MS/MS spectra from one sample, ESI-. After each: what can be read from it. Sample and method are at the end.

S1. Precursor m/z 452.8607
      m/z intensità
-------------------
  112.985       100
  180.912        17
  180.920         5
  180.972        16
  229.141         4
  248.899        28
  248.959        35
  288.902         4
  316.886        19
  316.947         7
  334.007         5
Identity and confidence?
Likely inorganic or metal-containing ion. Confidence 0.80. The spectrum may be mixed. RT 3.3 min. CE 35.

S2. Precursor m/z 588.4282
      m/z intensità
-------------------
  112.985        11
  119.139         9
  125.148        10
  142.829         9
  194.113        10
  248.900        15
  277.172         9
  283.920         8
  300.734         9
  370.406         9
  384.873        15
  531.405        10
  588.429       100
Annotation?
Composition C32H62NO6S-; not identified further. This scan alone may not settle the call. The spectrum may be mixed. RT 3.4 min. CE 35.

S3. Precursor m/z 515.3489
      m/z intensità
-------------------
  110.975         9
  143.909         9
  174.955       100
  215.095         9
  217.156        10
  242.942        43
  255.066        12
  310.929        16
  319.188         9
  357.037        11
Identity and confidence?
Ion formula probably C29H52ClO5-. Another ion of the same compound would help confirm this. Much of the strong signal is not assigned to this ion. The spectrum may be mixed. RT 3.4 min. CE 35.

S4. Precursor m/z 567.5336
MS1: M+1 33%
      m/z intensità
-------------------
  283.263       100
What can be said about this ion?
Ion formula probably C36H71O4-. Confidence 0.86. RT 3.4 min. CE 35.
Peak formulas, by exact mass: 283.263 C18H35O2-

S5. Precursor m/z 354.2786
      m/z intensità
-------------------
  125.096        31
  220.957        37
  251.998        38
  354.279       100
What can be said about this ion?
Ion formula probably C24H36NO-. Another ion of the same compound would help confirm this. RT 3.4 min. CE 35.

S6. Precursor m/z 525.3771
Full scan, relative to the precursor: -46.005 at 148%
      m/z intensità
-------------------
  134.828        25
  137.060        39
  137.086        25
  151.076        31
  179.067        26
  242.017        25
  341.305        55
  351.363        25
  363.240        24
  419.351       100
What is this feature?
Composition C30H53O7-; not identified further. This scan alone may not settle the call. Confidence 0.97. RT 3.4 min. CE 35.
Peak formulas, by exact mass: 137.060 C8H9O2-; 151.076 C9H11O2-; 341.305 C21H41O3-; 351.363 C24H47O-; 363.240 C18H35O7-; 419.351 C27H47O3-

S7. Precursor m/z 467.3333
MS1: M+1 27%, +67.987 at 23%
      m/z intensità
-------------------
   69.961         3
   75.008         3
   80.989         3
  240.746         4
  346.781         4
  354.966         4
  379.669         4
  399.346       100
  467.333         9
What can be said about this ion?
Tentatively 2,3-dihydroxytetracosanoic acid, CCCCCCCCCCCCCCCCCCCCCC(O)C(O)C(=O)O or a related isomer (C24H48O4, [M-H+HCOONa]-). Another ion of the same compound would help confirm this. Confidence 0.50. RT 3.4 min. CE 35.
Peak formulas, by exact mass: 399.346 C24H47O4- (loss of CHNaO2); 467.333 C25H48NaO6- (precursor)

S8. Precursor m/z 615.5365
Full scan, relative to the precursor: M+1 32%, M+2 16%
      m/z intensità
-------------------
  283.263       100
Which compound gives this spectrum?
Composition C40H71O4-; not identified further. This scan alone may not settle the call. Confidence 0.92. RT 3.4 min. CE 35.
Peak formulas, by exact mass: 283.263 C18H35O2-

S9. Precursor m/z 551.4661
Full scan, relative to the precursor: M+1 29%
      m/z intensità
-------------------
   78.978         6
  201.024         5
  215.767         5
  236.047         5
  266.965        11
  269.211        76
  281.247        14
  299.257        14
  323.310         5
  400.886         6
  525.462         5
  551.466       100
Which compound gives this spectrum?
Ion C34H63O5-, likely [M-H]- of C34H64O5; structure open. Likely class: Fatty Acyls. Confidence 0.92. RT 3.4 min. CE 35.
Structure candidates for C34H64O5 [M-H]-, most likely first: CCCCCCCC(CCCCCCCCCC(=O)O)OC(=O)CCCCCCCC=CCCCCCCO (in silico): 0.06; CCCCCCCCCC(CCCCCCCC(=O)O)OC(=O)CCCCCCCC=CCCCCCCO (in silico): 0.05; not listed: 0.89
Peak formulas, by exact mass: 269.211 C16H29O3-; 281.247 C18H33O2-; 299.257 C18H35O3-; 551.466 C34H63O5- (precursor)

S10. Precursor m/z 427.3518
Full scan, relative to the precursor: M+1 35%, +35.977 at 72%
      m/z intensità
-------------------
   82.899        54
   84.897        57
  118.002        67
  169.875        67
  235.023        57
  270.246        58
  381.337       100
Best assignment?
Ion formula probably C24H47N2O4-. This scan alone may not settle the call. Much of the strong signal is not assigned to this ion. RT 3.4 min. CE 35.

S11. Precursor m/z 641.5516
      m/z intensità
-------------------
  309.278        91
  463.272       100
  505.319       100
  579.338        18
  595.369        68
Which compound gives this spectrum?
Composition C42H73O4-; not identified further. This scan alone may not settle the call. Much of the strong signal is not assigned to this ion. The spectrum may be mixed. RT 3.4 min. CE 35.

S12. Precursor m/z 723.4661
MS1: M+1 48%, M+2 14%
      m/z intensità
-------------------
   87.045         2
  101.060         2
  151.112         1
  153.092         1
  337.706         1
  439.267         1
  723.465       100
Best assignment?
[M-H]- of C40H68O11; best candidate, uncertain: Nigericin, COC1CC(CC2CCC(C)C(C(C)C(=O)O)O2)OC2(OC(C)(C3CCC(C)(C4OC(C5OC(O)(CO)C(C)CC5C)CC4C)O3)CC2C)C1C. Confidence 0.57. RT 3.4 min. CE 35.
Structure candidates for C40H68O11 [M-H]-, most likely first: Nigericin, COC1CC(CC2CCC(C)C(C(C)C(=O)O)O2)OC2(OC(C)(C3CCC(C)(C4OC(C5OC(O)(CO)C(C)CC5C)CC4C)O3)CC2C)C1C: 0.57; CC1CC(C)C(O)(CO)OC1C1CC(C)C(C2(C)CCC(C3(C)CC(C)C4(OC(CC5CCC(C)C(C(C)C(=O)O)O5)CC(CO)C4C)O3)O2)O1: 0.12; Abierixin, COC1CC(CC(O)CCC(C)C=C(C)C(=O)O)OC2(OC(C)(C3CCC(C)(C4OC(C5OC(O)(CO)C(C)CC5C)CC4C)O3)CC2C)C1C: 0.10; COC1CC(CC2CCC(C)C(C(C)C(=O)O)O2)OC2(OC(C)(C(O)=CCC(C)C(O)=C(C)CCC3OC(O)(CO)C(C)CC3C)CC2C)C1C: 0.04; not listed: 0.17
Peak formulas, by exact mass: 87.045 C4H7O2-; 101.060 C5H9O2-; 151.112 C10H15O-; 153.092 C9H13O2-; 439.267 C24H39O7-; 723.465 C40H67O11- (precursor)

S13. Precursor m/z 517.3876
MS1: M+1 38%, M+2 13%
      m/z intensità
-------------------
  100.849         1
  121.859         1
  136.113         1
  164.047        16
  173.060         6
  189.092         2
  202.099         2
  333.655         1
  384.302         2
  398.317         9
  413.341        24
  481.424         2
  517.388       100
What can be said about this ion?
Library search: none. Formula candidates: C32H53O5-, score 0.49. RT 3.4 min. CE 35.

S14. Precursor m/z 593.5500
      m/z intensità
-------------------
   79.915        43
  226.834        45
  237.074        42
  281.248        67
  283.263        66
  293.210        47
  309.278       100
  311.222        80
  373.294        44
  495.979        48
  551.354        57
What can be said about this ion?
Ion formula probably C38H73O4-. Confidence 0.80. The spectrum may be mixed. RT 3.5 min. CE 35.
Structure candidates for C38H74O4 [M-H]-, most likely first: 4-octadecanoyloxyicosanoic acid, CCCCCCCCCCCCCCCCCC(=O)OC(CCCCCCCCCCCCCCCC)CCC(=O)O: 0.10; 9-octadecanoyloxyicosanoic acid, CCCCCCCCCCCCCCCCCC(=O)OC(CCCCCCCCCCC)CCCCCCCC(=O)O: 0.07; 14-octadecanoyloxyicosanoic acid, CCCCCCCCCCCCCCCCCC(=O)OC(CCCCCC)CCCCCCCCCCCCC(=O)O: 0.07; 15-octadecanoyloxyicosanoic acid, CCCCCCCCCCCCCCCCCC(=O)OC(CCCCC)CCCCCCCCCCCCCC(=O)O: 0.06; 13-octadecanoyloxyicosanoic acid, CCCCCCCCCCCCCCCCCC(=O)OC(CCCCCCC)CCCCCCCCCCCC(=O)O: 0.06; not listed: 0.64
Peak formulas, by exact mass: 281.248 C18H33O2-; 283.263 C18H35O2-; 293.210 C18H29O3-; 309.278 C20H37O2-; 311.222 C18H31O4-

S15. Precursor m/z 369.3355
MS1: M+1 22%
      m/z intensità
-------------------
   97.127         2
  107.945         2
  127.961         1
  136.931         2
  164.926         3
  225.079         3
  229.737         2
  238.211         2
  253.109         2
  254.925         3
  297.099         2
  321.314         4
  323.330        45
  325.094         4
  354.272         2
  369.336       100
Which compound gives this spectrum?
Ion formula probably C23H45O3-. This scan alone may not settle the call. Confidence 0.71. RT 3.5 min. CE 35.
Peak formulas, by exact mass: 321.314 C22H41O- (loss of CH4O2); 323.330 C22H43O- (loss of CH2O2); 369.336 C23H45O3- (precursor)

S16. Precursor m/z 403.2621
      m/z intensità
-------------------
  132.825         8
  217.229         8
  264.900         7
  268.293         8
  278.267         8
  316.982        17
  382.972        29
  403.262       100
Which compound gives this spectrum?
Composition C28H35O2-; not identified further. This scan alone may not settle the call. The spectrum may be mixed. RT 3.5 min. CE 35.

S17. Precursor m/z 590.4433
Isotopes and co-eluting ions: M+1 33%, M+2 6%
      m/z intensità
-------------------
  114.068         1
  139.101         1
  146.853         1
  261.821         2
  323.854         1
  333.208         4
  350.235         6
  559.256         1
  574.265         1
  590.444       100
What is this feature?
Tentatively CC(C)CCCCCCCCCCCC(O)C(CS(=O)(=O)O)NC(=O)C(O)CCCCCCCCCCC(C)C or a related isomer (C32H65NO6S, [M-H]-). Likely class: Fatty Acyls. This scan alone may not settle the call. Confidence 0.51. RT 3.5 min. CE 35.
Structure candidates for C32H65NO6S [M-H]-, most likely first: CC(C)CCCCCCCCCCCC(O)C(CS(=O)(=O)O)NC(=O)C(O)CCCCCCCCCCC(C)C: 0.40; CCCCCCCCCCCCCCC(O)C(CS(=O)(=O)O)NC(=O)C(O)CCCCCCCCCCCCC: 0.21; not listed: 0.39
Peak formulas, by exact mass: 333.208 C17H33O4S-; 350.235 C17H36NO4S-; 590.444 C32H64NO6S- (precursor)

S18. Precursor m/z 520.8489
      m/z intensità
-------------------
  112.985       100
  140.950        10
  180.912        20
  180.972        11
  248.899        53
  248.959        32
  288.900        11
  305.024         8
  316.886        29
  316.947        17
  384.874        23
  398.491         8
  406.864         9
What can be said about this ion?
Likely inorganic or metal-containing ion. Confidence 0.80. The spectrum may be mixed. RT 3.6 min. CE 35.

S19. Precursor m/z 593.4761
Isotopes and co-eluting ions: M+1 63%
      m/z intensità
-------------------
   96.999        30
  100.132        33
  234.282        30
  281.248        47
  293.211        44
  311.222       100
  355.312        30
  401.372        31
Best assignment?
Ion formula probably C36H65O6-. Confidence 0.60. RT 3.6 min. CE 35.
Peak formulas, by exact mass: 281.248 C18H33O2-; 293.211 C18H29O3-; 311.222 C18H31O4-

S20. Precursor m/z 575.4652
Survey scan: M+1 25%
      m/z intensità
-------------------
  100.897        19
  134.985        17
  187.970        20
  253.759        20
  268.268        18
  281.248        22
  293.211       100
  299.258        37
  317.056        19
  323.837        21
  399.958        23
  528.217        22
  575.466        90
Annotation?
Composition C36H63O5-; not identified further. This scan alone may not settle the call. RT 3.6 min. CE 35.

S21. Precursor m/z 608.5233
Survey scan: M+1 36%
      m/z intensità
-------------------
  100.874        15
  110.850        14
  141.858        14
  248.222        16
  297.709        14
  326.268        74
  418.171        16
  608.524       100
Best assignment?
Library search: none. Formula candidates: C37H70NO5-, score 0.29. RT 3.6 min. CE 35.

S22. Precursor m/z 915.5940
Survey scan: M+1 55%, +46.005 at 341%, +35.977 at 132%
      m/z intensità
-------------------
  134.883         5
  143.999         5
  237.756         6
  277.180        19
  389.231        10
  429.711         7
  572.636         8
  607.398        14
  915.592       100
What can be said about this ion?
[M-H]- of C56H84O10; best candidate, uncertain: CC(C)(C)c1cc(CCC(=O)OCC(CO)(COC(=O)CCc2cc(C(C)(C)C)c(O)c(C(C)(C)C)c2)COC(=O)CCc2cc(C(C)(C)C)c(O)c(C(C)(C)C)c2)cc(C(C)(C)C)c1O. Another ion of the same compound would help confirm this. Confidence 0.59. RT 3.7 min. CE 35.
Peak formulas, by exact mass: 277.180 C17H25O3-; 389.231 C23H33O5-; 607.398 C38H55O6-; 915.592 C56H83O10- (precursor)

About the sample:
Sample origin: Homo sapiens
MS platform: Obitrap ID-X Tribrid
Study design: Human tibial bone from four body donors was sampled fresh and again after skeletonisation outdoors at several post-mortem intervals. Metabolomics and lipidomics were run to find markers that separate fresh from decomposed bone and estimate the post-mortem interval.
Sample: clinical group: deceased body donor; time: 790 days post-mortem; decomposition stage: Skeletonised; method: HILIC, negative ESI, metabolomics; material: tibial bone
Title: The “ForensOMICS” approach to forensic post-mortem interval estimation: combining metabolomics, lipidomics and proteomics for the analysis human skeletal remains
